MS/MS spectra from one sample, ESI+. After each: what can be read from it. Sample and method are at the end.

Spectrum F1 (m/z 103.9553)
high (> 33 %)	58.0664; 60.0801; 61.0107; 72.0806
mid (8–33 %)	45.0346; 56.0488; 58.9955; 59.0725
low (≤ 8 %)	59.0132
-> Not annotated. RT 1297 s.

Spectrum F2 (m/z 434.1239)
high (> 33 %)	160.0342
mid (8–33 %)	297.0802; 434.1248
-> Ranked ion formulas (unconfirmed): C19H25NNaO7S+ (score 0.10, explains 78%). RT 1328 s.

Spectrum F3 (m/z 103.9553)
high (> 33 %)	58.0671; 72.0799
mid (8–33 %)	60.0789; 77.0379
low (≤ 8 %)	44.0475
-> No annotation. RT 1356 s.

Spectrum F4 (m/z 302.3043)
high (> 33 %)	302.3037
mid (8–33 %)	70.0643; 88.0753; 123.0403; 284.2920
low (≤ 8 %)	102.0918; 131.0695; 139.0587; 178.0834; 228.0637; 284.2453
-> Composition C18H40NO2+; not identified further. RT 1363 s.

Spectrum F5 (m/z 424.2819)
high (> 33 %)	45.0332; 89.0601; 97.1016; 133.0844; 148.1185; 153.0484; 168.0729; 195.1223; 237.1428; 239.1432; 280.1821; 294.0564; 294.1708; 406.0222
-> By mass alone: 97.1016 C7H13+, 89.0601 C4H9O2+, 45.0332 C2H5O+. RT 1364 s.

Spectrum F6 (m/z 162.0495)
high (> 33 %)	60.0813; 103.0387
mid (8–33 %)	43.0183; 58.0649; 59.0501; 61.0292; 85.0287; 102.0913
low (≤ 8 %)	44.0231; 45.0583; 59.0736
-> Not annotated. RT 1387 s.

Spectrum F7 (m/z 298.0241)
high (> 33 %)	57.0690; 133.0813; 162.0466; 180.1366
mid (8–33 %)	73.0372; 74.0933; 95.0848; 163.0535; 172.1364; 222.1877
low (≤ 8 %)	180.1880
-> By mass alone: 95.0848 C7H11+, 57.0690 C4H9+. RT 1389 s.

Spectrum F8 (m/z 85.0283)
high (> 33 %)	43.0183 [C2H3O+ (C2H2O lost)]; 44.9979 [CHO2+ (C3H4 lost)]; 57.0348; 85.0281 [C4H5O2+ precursor]
mid (8–33 %)	41.0388 [C3H5+ (CO2 lost)]; 44.0516; 69.0536
-> Ion C4H5O2+, likely [M+H]+ of C4H4O2; structure open. This scan alone may not settle the call. RT 1398 s.

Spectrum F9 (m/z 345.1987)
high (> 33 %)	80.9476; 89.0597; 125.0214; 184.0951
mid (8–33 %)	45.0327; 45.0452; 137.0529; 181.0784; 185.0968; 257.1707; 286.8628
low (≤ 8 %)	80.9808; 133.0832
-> By mass alone: 89.0597 C4H9O2+, 45.0327 C2H5O+. RT 1400 s.

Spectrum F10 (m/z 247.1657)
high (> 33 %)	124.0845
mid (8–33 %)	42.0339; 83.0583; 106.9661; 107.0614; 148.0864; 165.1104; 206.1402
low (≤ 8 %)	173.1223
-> Ion formula probably C12H19N6+. Another ion of the same compound would help confirm this. Much of the strong signal is not assigned to this ion. RT 1415 s.

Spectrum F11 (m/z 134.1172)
high (> 33 %)	86.0963 [C5H12N+ (CH4O2 lost)]
mid (8–33 %)	45.0348; 64.9271; 117.0435
low (≤ 8 %)	44.0488 [C2H6N+ (C4H10O2 lost)]; 59.0727; 89.0398; 89.0829; 106.0710; 116.1082; 134.1182 [C6H16NO2+ precursor]
-> Ion formula probably C6H16NO2+. The call may need more than this one scan. RT 1417 s.

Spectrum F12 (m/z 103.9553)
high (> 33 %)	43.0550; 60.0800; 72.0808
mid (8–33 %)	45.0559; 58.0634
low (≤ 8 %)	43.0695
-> Not annotated. RT 1421 s.

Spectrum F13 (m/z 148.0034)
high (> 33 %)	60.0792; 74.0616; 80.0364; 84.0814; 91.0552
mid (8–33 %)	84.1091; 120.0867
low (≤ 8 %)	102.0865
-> Composition C2H7NNaO3S+; not identified further. Another ion of the same compound would help confirm this. Much of the strong signal is not assigned to this ion. RT 1433 s.

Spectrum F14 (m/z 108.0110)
high (> 33 %)	44.0501 [C2H6N+ (O2S lost)]; 62.9631
mid (8–33 %)	62.9283; 80.0513; 92.8696
-> Ion formula probably C2H6NO2S+. RT 1437 s.

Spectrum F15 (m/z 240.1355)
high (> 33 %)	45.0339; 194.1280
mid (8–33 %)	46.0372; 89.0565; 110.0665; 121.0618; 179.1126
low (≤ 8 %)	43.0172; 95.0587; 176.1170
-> By mass alone: 45.0339 C2H5O+, 43.0172 C2H3O+. RT 1439 s.

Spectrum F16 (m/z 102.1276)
high (> 33 %)	43.0543 [C3H7+ (C3H9N lost)]; 58.0648 [C3H8N+ (C3H8 lost)]; 59.0734; 102.1258
mid (8–33 %)	41.0379 [C3H5+ (C3H11N lost)]; 44.0499 [C2H6N+ (C4H10 lost)]; 45.0324; 56.9801; 60.0806 [C3H10N+ (C3H6 lost)]; 72.0789; 74.0956 [C4H12N+ (C2H4 lost)]
-> Ion C6H16N+, likely [M+H]+ of C6H15N; structure open. Likely class: Organonitrogen compounds. This scan alone may not settle the call. RT 1454 s.
Candidates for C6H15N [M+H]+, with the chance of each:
methanidyl(pentan-2-yl)azanium, [CH2-][NH2+]C(C)CCC, p=0.18
Triethylamine, CCN(CC)CC, p=0.04
methanidyl(3-methylbutyl)azanium, [CH2-][NH2+]CCC(C)C, p=0.04
none of these, p=0.74

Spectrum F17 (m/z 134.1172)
high (> 33 %)	86.0965 [C5H12N+ (CH4O2 lost)]
mid (8–33 %)	45.0339 [C2H5O+ (C4H11NO lost)]; 64.9270; 105.9530
low (≤ 8 %)	44.0496 [C2H6N+ (C4H10O2 lost)]; 72.0835; 89.9380; 107.0567
-> Ion C6H16NO2+, likely [M+H]+ of C6H15NO2; structure open. This scan alone may not settle the call. RT 1454 s.

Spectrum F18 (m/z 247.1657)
high (> 33 %)	124.0872 [C6H10N3+]
mid (8–33 %)	42.0346 [C2H4N+]; 44.0507; 71.0681; 107.0602 [C6H7N2+]; 125.0889
low (≤ 8 %)	89.0800; 121.0611; 189.1122 [C10H13N4+ (C2H6N2 lost)]; 206.1396 [C10H16N5+ (C2H3N lost)]
-> Ion formula probably C12H19N6+. RT 1455 s.

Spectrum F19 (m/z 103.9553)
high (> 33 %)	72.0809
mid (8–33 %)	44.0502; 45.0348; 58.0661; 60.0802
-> No confident match or formula. RT 1456 s.

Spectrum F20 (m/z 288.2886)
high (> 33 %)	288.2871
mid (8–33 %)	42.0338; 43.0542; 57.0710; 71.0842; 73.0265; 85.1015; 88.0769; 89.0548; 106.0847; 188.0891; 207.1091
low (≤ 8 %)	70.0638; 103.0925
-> Composition C17H38NO2+; not identified further. This scan alone may not settle the call. RT 1463 s.

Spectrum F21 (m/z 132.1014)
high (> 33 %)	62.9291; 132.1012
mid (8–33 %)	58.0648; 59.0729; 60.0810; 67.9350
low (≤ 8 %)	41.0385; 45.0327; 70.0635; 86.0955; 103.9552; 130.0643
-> Ion formula probably C6H14NO2+. RT 1464 s.

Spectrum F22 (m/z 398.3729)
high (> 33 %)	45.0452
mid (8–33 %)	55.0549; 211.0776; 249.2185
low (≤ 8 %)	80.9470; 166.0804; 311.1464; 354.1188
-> Ranked ion formulas (unconfirmed): C23H48N3O2+ (score 0.27, explains 40%). By mass alone: 55.0549 C4H7+. RT 1468 s.

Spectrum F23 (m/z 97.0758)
high (> 33 %)	42.0350; 43.0178; 56.0495 [C3H6N+ (C2H3N lost)]; 68.0494 [C4H6N+ (CH3N lost)]
mid (8–33 %)	77.0380; 82.0527; 97.0776
low (≤ 8 %)	70.0667; 81.0466
-> Composition C5H9N2+; not identified further. This scan alone may not settle the call. RT 1501 s.

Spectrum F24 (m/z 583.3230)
high (> 33 %)	155.0099 [C3H8O5P+]; 341.3029 [C21H41O3+]; 421.2718 [C21H42O6P+]
mid (8–33 %)	81.0700 [C6H9+]; 89.0588 [C4H9O2+]; 95.0858 [C7H11+]; 127.0344; 165.0897 [C10H13O2+]; 269.1907 [C19H25O+]; 309.1815 [C14H30O5P+]; 317.0593; 342.3069; 429.3231 [C24H45O6+]; 565.3115 [C27H50O10P+ (H2O lost)]
-> Ion formula probably C27H52O11P+. RT 1507 s.

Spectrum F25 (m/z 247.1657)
high (> 33 %)	42.0345 [C2H4N+]; 124.0871 [C6H10N3+]
mid (8–33 %)	88.0760; 148.0878; 189.1402; 204.1191; 229.1946; 229.2344; 247.1630
low (≤ 8 %)	106.0850
-> Ion formula probably C12H19N6+. Another ion of the same compound would help confirm this. RT 1509 s.

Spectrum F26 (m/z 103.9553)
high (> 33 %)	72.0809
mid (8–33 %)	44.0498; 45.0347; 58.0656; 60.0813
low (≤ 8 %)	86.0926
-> Unknown. RT 1528 s.

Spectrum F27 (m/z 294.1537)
high (> 33 %)	86.0969 [C5H12N+]; 132.1009 [C6H14NO2+]; 212.1297; 230.1375 [C11H20NO4+ (CH2O2 + H2O lost)]; 258.1328 [C12H20NO5+ (2 H2O lost)]; 276.1431 [C12H22NO6+ (H2O lost)]
mid (8–33 %)	86.0609 [C4H8NO+]; 88.0390 [C3H6NO2+]; 97.0292 [C5H5O2+]; 127.0397 [C6H7O3+]; 143.0559; 161.0636; 210.1157; 248.1459
-> [M+H]+ of C12H23NO7; a weak lead is CC(C)CC(NC(C=O)C(O)C(O)C(O)CO)C(=O)O or something close to it. RT 1583 s.
Candidates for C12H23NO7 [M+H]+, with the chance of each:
CC(C)CC(NC(C=O)C(O)C(O)C(O)CO)C(=O)O, p=0.52
CC(C)CC(NCC(=O)C(O)C(O)C(O)CO)C(=O)O, p=0.03
CCC(C)C(NC(C=O)C(O)C(O)C(O)CO)C(=O)O (in silico), p=0.03
none of these, p=0.42

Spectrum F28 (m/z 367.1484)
high (> 33 %)	156.0800 [C11H10N+]; 188.0692 [C11H10NO2+]; 229.0972 [C13H13N2O2+]
mid (8–33 %)	45.0443; 108.0457; 123.0393 [C2H7N2O4+]; 130.0636; 154.0489 [C7H8NO3+]; 254.0786 [C12H14O6+•]; 255.1135 [C15H15N2O2+]; 272.1049 [C16H16O4+•]; 283.1056 [C16H15N2O3+ (CH8O4 lost)]; 303.1270; 332.1122 [C17H18NO6+ (H2O + NH3 lost)]
-> Ion C17H23N2O7+, likely [M+H]+ of C17H22N2O7; structure open. This scan alone may not settle the call. RT 1594 s.
Candidates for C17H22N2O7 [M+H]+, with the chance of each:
1-beta-D-Glucopyranosyl-L-tryptophan, NC(Cc1cn(C2OC(CO)C(O)C(O)C2O)c2ccccc12)C(=O)O, p=0.29
O=C(O)C1Cc2c([nH]c3ccccc23)C(C(O)C(O)C(O)C(O)CO)N1, p=0.13
Tryptophan 2-C-mannoside, NC(Cc1c(C2OC(CO)C(O)C(O)C2O)[nH]c2ccccc12)C(=O)O, p=0.05
NC(Cc1c[nH]c2ccccc12)C(=O)OC1C(O)OC(CO)C(O)C1O, p=0.04
none of these, p=0.49

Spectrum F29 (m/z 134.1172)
high (> 33 %)	64.9282; 86.0966 [C5H12N+ (CH4O2 lost)]
mid (8–33 %)	44.0501 [C2H6N+ (C4H10O2 lost)]; 58.0659 [C3H8N+ (C3H8O2 lost)]; 105.9533
low (≤ 8 %)	70.0662; 106.0139; 107.0595
-> Ion formula probably C6H16NO2+. The call may need more than this one scan. RT 1601 s.

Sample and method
Source: Homo sapiens
Instrument: 6545 Q-TOF LC/MS
Dose: 2 uL injection
Project: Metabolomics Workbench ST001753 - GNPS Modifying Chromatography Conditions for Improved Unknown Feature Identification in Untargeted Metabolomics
